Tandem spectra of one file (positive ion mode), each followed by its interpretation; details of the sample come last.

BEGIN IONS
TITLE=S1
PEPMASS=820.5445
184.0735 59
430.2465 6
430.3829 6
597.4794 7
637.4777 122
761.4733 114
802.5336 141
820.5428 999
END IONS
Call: Likely the lipid PC 36:4;O (C44H80NO9P, [M+Na]+). Eluted at 4.0 min.
Peak formulas, by exact mass: 820.5428: C44H80NNaO9P+ precursor; 802.5336: C44H78NNaO8P+; 761.4733: C41H71NaO9P+

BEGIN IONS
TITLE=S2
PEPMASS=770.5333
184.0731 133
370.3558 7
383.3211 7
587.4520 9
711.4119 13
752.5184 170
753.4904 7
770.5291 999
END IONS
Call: A weak lead: PC 34:4;O, C42H76NO9P, [M+H]+. Eluted at 4.0 min.
Peak formulas, by exact mass: 770.5291: C42H77NO9P+ precursor; 752.5184: C42H75NO8P+; 184.0731: C5H15NO4P+

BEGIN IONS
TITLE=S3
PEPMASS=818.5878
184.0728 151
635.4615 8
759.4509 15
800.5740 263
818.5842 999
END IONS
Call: Tentative composition C44H85NO10P+. This scan alone may not settle the call. Eluted at 4.2 min.

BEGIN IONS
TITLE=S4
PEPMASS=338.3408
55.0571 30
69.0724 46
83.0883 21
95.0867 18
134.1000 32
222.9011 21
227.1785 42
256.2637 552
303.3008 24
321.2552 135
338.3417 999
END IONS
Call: Tentative composition C22H44NO+. The call may need more than this one scan. Eluted at 4.2 min.
Peak formulas, by exact mass: 338.3417: C22H44NO+ precursor; 256.2637: C16H34NO+

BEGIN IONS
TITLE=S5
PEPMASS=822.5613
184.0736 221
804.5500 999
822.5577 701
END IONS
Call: Likely the lipid PC 38:6;O (C46H80NO9P, [M+H]+). Eluted at 4.6 min.
Peak formulas, by exact mass: 822.5577: C46H81NO9P+ precursor; 804.5500: C46H79NO8P+; 184.0736: C5H15NO4P+

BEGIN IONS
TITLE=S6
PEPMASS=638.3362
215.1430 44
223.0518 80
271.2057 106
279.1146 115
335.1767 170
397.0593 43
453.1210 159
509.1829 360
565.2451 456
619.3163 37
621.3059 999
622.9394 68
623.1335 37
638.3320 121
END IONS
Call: Tentative composition C33H54NO7P2+. Eluted at 4.9 min.
Possible structures for C33H50O7P2 [M+NH4]+ (probability): 0.39 CC(C)(C)c1ccc(OP2OCC3(CO2)COP(=O)(Oc2ccc(C(C)(C)C)cc2C(C)(C)C)OC3)c(C(C)(C)C)c1; 0.61 not listed
Peak formulas, by exact mass: 638.3320: C33H54NO7P2+ precursor; 565.2451: C29H43O7P2+; 509.1829: C25H35O7P2+; 453.1210: C21H27O7P2+; 397.0593: C17H19O7P2+; 271.2057: C19H27O+; 215.1430: C15H19O+

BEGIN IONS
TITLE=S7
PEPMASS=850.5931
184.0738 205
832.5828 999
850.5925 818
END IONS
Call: A weak lead: PC 40:6;O, C48H84NO9P, [M+H]+. Eluted at 5.2 min.
Peak formulas, by exact mass: 850.5925: C48H85NO9P+ precursor; 832.5828: C48H83NO8P+; 184.0738: C5H15NO4P+

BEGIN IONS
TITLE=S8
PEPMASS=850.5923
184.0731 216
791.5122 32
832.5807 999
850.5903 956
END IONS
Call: A weak lead: PC 40:6;O, C48H84NO9P, [M+H]+. Eluted at 5.4 min.
Peak formulas, by exact mass: 850.5903: C48H85NO9P+ precursor; 832.5807: C48H83NO8P+; 184.0731: C5H15NO4P+

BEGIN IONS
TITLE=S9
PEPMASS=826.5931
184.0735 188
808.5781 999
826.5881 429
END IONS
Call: Tentative composition C46H85NO9P+. This ion alone may not settle the call. Eluted at 5.7 min.

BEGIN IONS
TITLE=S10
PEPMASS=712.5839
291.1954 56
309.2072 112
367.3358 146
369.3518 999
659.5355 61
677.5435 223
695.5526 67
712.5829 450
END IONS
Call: C45H78NO5+; most likely C45H74O5 as [M+NH4]+. No structure assigned. Likely class: Steroids and steroid derivatives. Eluted at 7.5 min.
Possible structures for C45H74O5 [M+NH4]+ (probability): 0.26 CCCCCC(O)C=CC1C(O)CC(O)C1CC=CCC(=O)OC1CCC2(C)C(=CCC3C2CCC2(C)C(C(C)CCCC(C)C)CCC32)C1; 0.74 not listed
Peak formulas, by exact mass: 712.5829: C45H78NO5+ precursor; 659.5355: C45H71O3+; 369.3518: C27H45+; 367.3358: C27H43+; 309.2072: C18H29O4+; 291.1954: C18H27O3+

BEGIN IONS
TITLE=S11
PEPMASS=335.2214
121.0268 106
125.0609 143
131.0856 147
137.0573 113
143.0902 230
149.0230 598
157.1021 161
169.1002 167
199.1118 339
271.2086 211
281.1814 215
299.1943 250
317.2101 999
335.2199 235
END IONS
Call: C20H31O4+; most likely C20H30O4 as [M+H]+. No structure assigned. Eluted at 7.7 min.
Peak formulas, by exact mass: 335.2199: C20H31O4+ precursor; 317.2101: C20H29O3+; 271.2086: C19H27O+; 169.1002: C13H13+; 157.1021: C12H13+; 149.0230: C8H5O3+; 131.0856: C10H11+; 125.0609: C7H9O2+

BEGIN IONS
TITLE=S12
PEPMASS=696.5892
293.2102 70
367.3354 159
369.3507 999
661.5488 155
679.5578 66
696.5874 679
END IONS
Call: C45H78NO4+; most likely C45H74O4 as [M+NH4]+. No structure assigned. Likely class: Steroids and steroid derivatives. Eluted at 8.4 min.
Peak formulas, by exact mass: 696.5874: C45H78NO4+ precursor; 369.3507: C27H45+; 367.3354: C27H43+; 293.2102: C18H29O3+

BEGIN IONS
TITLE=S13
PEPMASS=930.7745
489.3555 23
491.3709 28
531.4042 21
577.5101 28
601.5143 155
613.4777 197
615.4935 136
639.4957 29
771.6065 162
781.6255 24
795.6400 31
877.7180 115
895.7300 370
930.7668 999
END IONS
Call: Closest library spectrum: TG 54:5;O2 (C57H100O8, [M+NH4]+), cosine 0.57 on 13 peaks; too weak to name it. No confident formula. Eluted at 8.6 min.

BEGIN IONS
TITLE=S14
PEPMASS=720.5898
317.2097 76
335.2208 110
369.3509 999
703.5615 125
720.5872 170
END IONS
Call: Tentative composition C45H79NNaO4+. This ion alone may not settle the call. Eluted at 8.8 min.
Peak formulas, by exact mass: 720.5872: C45H79NNaO4+ precursor; 703.5615: C45H76NaO4+

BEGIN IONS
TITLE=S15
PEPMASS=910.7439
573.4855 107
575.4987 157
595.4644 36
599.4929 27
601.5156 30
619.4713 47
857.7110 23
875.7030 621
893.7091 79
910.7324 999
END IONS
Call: Tentative composition C57H100NO7+. Eluted at 8.8 min.

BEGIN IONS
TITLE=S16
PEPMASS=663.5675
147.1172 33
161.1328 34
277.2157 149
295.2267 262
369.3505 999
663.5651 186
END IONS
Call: C45H75O3+; most likely C45H74O3 as [M+H]+. No structure assigned. Likely class: Steroids and steroid derivatives. Eluted at 9.5 min.
Possible structures for C45H74O3 [M+H]+ (probability): 0.14 CCCCCc1oc(CCCCCCC(=O)OC2CCC3(C)C(=CCC4C3CCC3(C)C(C(C)CCCC(C)C)CCC43)C2)c(C)c1C; 0.86 not listed
Peak formulas, by exact mass: 663.5651: C45H75O3+ precursor; 369.3505: C27H45+; 295.2267: C18H31O3+; 277.2157: C18H29O2+

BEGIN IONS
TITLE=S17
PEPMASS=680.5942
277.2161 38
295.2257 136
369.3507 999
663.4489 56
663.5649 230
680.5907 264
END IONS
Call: Tentatively CCCc1oc(CCCCCCCCC(=O)OC2CCC3(C)C(=CCC4C3CCC3(C)C(C(C)CCCC(C)C)CCC43)C2)c(C)c1C or a related isomer (C45H74O3, [M+NH4]+). Likely class: Steroids and steroid derivatives. Eluted at 9.7 min.
Possible structures for C45H74O3 [M+NH4]+ (probability): 0.14 CCCCCc1oc(CCCCCCC(=O)OC2CCC3(C)C(=CCC4C3CCC3(C)C(C(C)CCCC(C)C)CCC43)C2)c(C)c1C; 0.10 CCCc1oc(CCCCCCCCC(=O)OC2CCC3(C)C(=CCC4C3CCC3(C)C(C(C)CCCC(C)C)CCC43)C2)c(C)c1C; 0.76 not listed
Peak formulas, by exact mass: 369.3507: C27H45+; 295.2257: C18H31O3+

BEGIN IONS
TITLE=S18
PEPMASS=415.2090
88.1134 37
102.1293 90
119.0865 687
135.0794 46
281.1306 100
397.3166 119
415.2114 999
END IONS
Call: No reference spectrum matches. No confident formula. By mass alone: 119.0865 C9H11+, 102.1293 C6H16N+, 88.1134 C5H14N+. Eluted at 11.5 min.

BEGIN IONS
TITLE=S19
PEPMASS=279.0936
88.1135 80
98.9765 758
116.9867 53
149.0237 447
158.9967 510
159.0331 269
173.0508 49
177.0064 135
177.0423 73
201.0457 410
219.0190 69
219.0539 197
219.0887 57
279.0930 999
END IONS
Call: The ion is C18H16OP+. Some main peaks are unassigned, so the spectrum may be mixed. Eluted at 18.0 min.

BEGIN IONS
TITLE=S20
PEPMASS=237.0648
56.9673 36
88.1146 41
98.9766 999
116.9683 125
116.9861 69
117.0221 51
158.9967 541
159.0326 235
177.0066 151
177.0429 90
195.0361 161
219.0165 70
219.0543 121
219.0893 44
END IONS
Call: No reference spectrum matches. Candidate ion formulas, none certain: C6H13N4O4S+ 0.46. Mass differences fit H2O to 219.0543. Eluted at 18.3 min.

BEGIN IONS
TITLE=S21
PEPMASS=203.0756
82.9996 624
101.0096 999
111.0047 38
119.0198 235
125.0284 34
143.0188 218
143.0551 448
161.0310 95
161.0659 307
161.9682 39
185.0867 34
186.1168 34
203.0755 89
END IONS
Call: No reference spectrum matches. No confident formula. Mass differences fit C2H2O to 161.0659, C2H4O2 to 143.0551. Eluted at 18.5 min.

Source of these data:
Species: Rattus norvegicus
Study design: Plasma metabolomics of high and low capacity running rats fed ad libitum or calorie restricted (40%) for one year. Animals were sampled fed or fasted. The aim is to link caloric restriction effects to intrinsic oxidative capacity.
Time: 52 weeks of diet
Material: plasma
Feeding state: Fast
Genotype: high capacity runner
Treatment: caloric restriction 40%
Method: reversed phase LC-QTOF
Data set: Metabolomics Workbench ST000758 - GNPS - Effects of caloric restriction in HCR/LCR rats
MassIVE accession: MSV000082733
